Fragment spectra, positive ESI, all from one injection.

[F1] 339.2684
67.0544|4% C5H7+
81.0700|4% C6H9+
83.0856|14% C6H11+
85.0652|6% C5H9O+
95.0854|7% C7H11+
107.0851|4% C8H11+
109.1013|5% C8H13+
119.0852|6% C9H11+
121.1016|3% C9H13+
133.1013|4% C10H13+
143.0852|18% C11H11+ (C13H24O lost)
145.1012|18% C11H13+ (C13H22O lost)
157.1014|16% C12H13+ (C12H22O lost)
169.1010|70% C13H13+ (C11H22O lost)
170.1047|4%
171.1173|12% C13H15+ (C11H20O lost)
183.1166|20% C14H15+ (C10H20O lost)
185.1316|4% C14H17+ (C10H18O lost)
196.1262|5%
197.1325|8% C15H17+ (C9H18O lost)
208.0791|13%
211.1486|7% C16H19+ (C8H16O lost)
213.1645|16% C16H21+ (C8H14O lost)
223.1475|3% C17H19+ (C7H16O lost)
225.1640|23% C17H21+ (C7H14O lost)
231.1745|20% C16H23O+ (C8H12 lost)
237.1626|5%
239.1790|47% C18H23+ (C6H12O lost)
251.1800|42% C19H23+ (C5H12O lost)
253.1931|5%
257.1898|46% C18H25O+ (C6H10 lost)
265.1960|7% C20H25+ (C4H10O lost)
271.2056|7% C19H27O+ (C5H8 lost)
283.2058|22% C20H27O+ (C4H8 lost)
321.2581|21% C24H33+ (H2O lost)
339.2685|100% C24H35O+ (precursor)
ID: Best ion formula, uncertain: C24H35O+. A better scan would help confirm this. RT 283 s.

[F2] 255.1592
57.0706|6% C4H9+ (C10H14O4 lost)
95.0857|11% C7H11+ (C7H12O4 lost)
107.0857|5% C8H11+ (C6H12O4 lost)
109.1013|25% C8H13+ (C6H10O4 lost)
130.0656|12%
137.0962|7% C9H13O+ (C5H10O3 lost)
139.0759|14% C8H11O2+ (C6H12O2 lost)
149.1331|13% C11H17+ (C3H6O4 lost)
151.1490|13% C11H19+ (C3H4O4 lost)
167.1432|11% C11H19O+ (C3H4O3 lost)
191.1433|4% C13H19O+ (CH2O2 + H2O lost)
195.1380|100% C12H19O2+ (C2H4O2 lost)
232.9283|5%
ID: C14H23O4+; most likely C14H22O4 as [M+H]+. No structure assigned. RT 285 s.

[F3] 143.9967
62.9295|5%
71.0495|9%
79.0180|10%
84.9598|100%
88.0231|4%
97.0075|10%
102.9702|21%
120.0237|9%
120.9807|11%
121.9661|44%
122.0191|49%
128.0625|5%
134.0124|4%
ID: Reads as inorganic or metal-containing ion. RT 286 s.

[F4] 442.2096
130.0652|7% C9H8N+
146.0576|8% C7H9NNaO+
147.0657|5%
188.0681|22% C9H11NNaO2+
189.0760|7% C9H12NNaO2+•
202.0838|51% C10H13NNaO2+
221.0663|4%
281.1619|4% C16H22N2NaO+ (C9H7NO2 lost)
313.1518|29% C16H22N2NaO3+ (C9H7N lost)
317.1257|47% C18H18N2NaO2+ (C7H11NO lost)
318.1291|4%
325.1518|20% C17H22N2NaO3+ (C8H7N lost)
442.2098|100% C25H29N3NaO3+ (precursor)
ID: C25H29N3NaO3+; most likely C25H29N3O3 as [M+Na]+. No structure assigned. RT 287 s.

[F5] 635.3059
180.1019|33% C10H14NO2+
303.1708|10% C17H23N2O3+
345.1449|100% C18H21N2O5+
346.1496|11%
510.2221|5% C27H32N3O7+ (C7H11NO lost)
ID: C34H43N4O8+; most likely C34H42N4O8 as [M+H]+. No structure assigned. Class: Tetrapyrroles and derivatives. RT 290 s.

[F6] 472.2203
146.0579|7% C7H9NNaO+
160.0757|24% C10H10NO+
188.0682|17% C9H11NNaO2+
189.0758|14% C9H12NNaO2+•
202.0838|67% C10H13NNaO2+
212.2289|3%
221.0661|6%
232.2702|3%
236.7896|3%
266.2079|4%
313.1514|49% C16H22N2NaO3+ (C10H9NO lost)
325.1520|30% C17H22N2NaO3+ (C9H9NO lost)
347.1362|49% C19H20N2NaO3+ (C7H11NO lost)
348.1417|3%
349.1892|3% C20H26N2NaO2+ (C6H5NO2 lost)
368.1849|3% C22H26NO4+ (C4H5N2Na lost)
472.2216|100% C26H31N3NaO4+ (precursor)
ID: Best ion formula, uncertain: C26H31N3NaO4+. RT 293 s.

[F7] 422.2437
130.0651|100% C9H8N+
168.1019|37% C9H14NO2+
180.1018|24% C10H14NO2+
233.1145|11%
257.1898|4% C18H25O+ (C7H7N3O2 lost)
293.1861|15% C16H25N2O3+ (C9H7N lost)
405.3118|7%
ID: C25H32N3O3+; most likely C25H31N3O3 as [M+H]+. No structure assigned. RT 293 s.

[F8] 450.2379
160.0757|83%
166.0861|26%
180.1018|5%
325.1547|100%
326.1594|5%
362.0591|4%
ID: Candidate ion formulas, none certain: C26H32N3O4+ (score 0.66, explains 67%). Top candidate: [M+H]+ of C26H31N3O4. Assuming C26H32N3O4+: main product ions: 325.1547 C19H21N2O3+, 180.1018 C10H14NO2+, 166.0861 C9H12NO2+, 160.0757 C10H10NO+. RT 293 s.

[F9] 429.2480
55.0547|7% C4H7+
69.0702|5% C5H9+
79.0543|5% C6H7+
81.0700|12% C6H9+
83.0856|12% C6H11+
93.0702|11% C7H9+
95.0858|5% C7H11+
97.1011|27% C7H13+
107.0853|10% C8H11+
119.0854|5% C9H11+
121.1014|20% C9H13+
125.0959|26% C8H13O+
139.1112|20% C9H15O+
189.1125|15% C9H17O4+
203.1278|11% C10H19O4+
280.2633|7%
298.2735|100%
411.2925|11%
412.3049|27%
429.2493|13% C22H37O8+ (precursor)
ID: Ion formula C22H37O8+; adduct and structure open. A better scan would help confirm this. RT 294 s.

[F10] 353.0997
63.0448|1% C2H7O2+
67.0542|1% C5H7+
69.9171|1%
81.0699|1% C6H9+
93.0702|1% C7H9+
95.0859|1% C7H11+
130.0879|1%
135.1164|1% C10H15+
335.2368|2%
335.9445|1%
353.0997|100% C18H18NaO6+ (precursor)
ID: Best ion formula, uncertain: C18H18NaO6+. A better scan would help confirm this. RT 295 s.

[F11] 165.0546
106.0650|4%
113.9635|6%
121.0284|76% C7H5O2+ (C2H4O lost)
131.9742|3%
142.9667|11%
148.0868|3%
165.0547|100% C9H9O3+ (precursor)
ID: Best ion formula, uncertain: C9H9O3+. RT 295 s.

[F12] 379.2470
97.0646|7% C6H9O+
123.1490|7%
183.1379|17% C11H19O2+ (C11H16O3 lost)
209.1173|100% C12H17O3+ (C10H18O2 lost)
269.9834|8%
359.1215|8%
379.2472|29% C22H35O5+ (precursor)
ID: Best ion formula, uncertain: C22H35O5+. RT 296 s.

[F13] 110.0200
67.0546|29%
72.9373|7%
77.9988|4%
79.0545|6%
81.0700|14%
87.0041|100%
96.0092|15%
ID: Reads as magnesium adduct ion (MgC2H4N3O+). A better scan would help confirm this. RT 296 s.

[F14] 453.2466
55.0547|7% C4H7+
79.0544|5% C6H7+
81.0702|9% C6H9+
83.0860|5% C6H11+
93.0699|7% C7H9+
95.0854|22% C7H11+
97.1012|11% C7H13+
107.0857|18% C8H11+
125.0959|28% C8H13O+
130.8736|5%
135.1171|32% C10H15+
135.1261|6%
145.1013|8% C11H13+
147.0151|5%
160.0758|100%
161.0788|16%
163.1116|52% C11H15O+
180.1024|5%
189.1120|9% C9H17O4+
209.1146|26% C10H18NaO3+
227.1279|64% C12H19O4+
265.1399|18%
453.2434|90% C22H38NaO8+ (precursor)
ID: Best ion formula, uncertain: C22H38NaO8+. Another ion of the same compound would help confirm this. RT 298 s.

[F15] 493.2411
52.0212|4%
97.1012|5% C7H13+
125.0950|4%
245.1391|5% C12H21O5+
249.1098|72% C12H18NaO4+
305.1352|28% C15H22NaO5+ (C9H16O4 lost)
493.2394|100% C24H38NaO9+ (precursor)
ID: C24H38NaO9+; most likely C24H38O9 as [M+Na]+. No structure assigned. RT 299 s.

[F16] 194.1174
58.0656|21% C3H8N+ (C8H8O2 lost)
135.0440|68% C8H7O2+ (C3H9N lost)
194.1173|100% C11H16NO2+ (precursor)
ID: C11H16NO2+; most likely C11H16NO2 as [M]+. No structure assigned. RT 299 s.
Chance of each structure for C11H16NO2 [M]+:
- (4-carboxyphenyl)methyl-trimethylazanium, C[N+](C)(C)Cc1ccc(C(=O)O)cc1 (0.53)
- (3-carboxyphenyl)methyl-trimethylazanium, C[N+](C)(C)Cc1cccc(C(=O)O)c1 (0.06)
- none of these (0.41)

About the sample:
Species: Homo sapiens
Instrument: Q Exactive
Study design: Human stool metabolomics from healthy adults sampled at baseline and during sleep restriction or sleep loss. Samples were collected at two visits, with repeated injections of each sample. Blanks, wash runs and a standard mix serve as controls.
Time: visit 1
Extract: ethanol-water (9:1)
Method: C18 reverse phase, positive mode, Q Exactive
Treatment: sleep restriction/sleep loss
Material: stool
Project: ONR Primary - Stool
Keywords: metabolomics, GNPS, Humans, Sleep
